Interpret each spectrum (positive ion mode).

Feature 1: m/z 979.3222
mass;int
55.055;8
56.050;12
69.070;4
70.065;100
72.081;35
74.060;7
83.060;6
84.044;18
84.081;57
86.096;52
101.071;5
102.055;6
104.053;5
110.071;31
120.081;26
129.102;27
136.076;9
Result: Fragments with one fitting formula: 110.071 C5H8N3+, 86.096 C5H12N+, 84.081 C5H10N+, 72.081 C4H10N+, 70.065 C4H8N+. Commonly read as 110.071 (histidine immonium), 86.096 (leucine or isoleucine immonium), 84.081 (lysine or pipecolate immonium), though other structures fit. RT 5.1 min.

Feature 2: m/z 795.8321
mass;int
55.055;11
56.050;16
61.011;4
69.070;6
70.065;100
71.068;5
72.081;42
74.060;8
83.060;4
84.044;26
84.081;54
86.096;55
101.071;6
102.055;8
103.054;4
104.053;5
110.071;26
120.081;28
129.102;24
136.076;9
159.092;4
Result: Fragments with one fitting formula: 110.071 C5H8N3+, 86.096 C5H12N+, 84.081 C5H10N+, 72.081 C4H10N+, 70.065 C4H8N+. Commonly read as 110.071 (histidine immonium), 86.096 (leucine or isoleucine immonium), 84.081 (lysine or pipecolate immonium), though other structures fit. RT 5.1 min.

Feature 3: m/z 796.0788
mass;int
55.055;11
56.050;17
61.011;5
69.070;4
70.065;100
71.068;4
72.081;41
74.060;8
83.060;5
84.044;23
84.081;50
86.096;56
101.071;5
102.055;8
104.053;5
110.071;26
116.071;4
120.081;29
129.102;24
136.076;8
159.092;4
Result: Fragments with one fitting formula: 110.071 C5H8N3+, 86.096 C5H12N+, 84.081 C5H10N+, 72.081 C4H10N+, 70.065 C4H8N+. Commonly read as 110.071 (histidine immonium), 86.096 (leucine or isoleucine immonium), 84.081 (lysine or pipecolate immonium), though other structures fit. RT 5.1 min.

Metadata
Sample origin: Mus musculus
Acquired on: Q Exactive
Material: liver
Extract: 70% methanol
Project: BAAT knockout mouse metabolome
Keywords: Mouse, bile acid, BAAT
MassIVE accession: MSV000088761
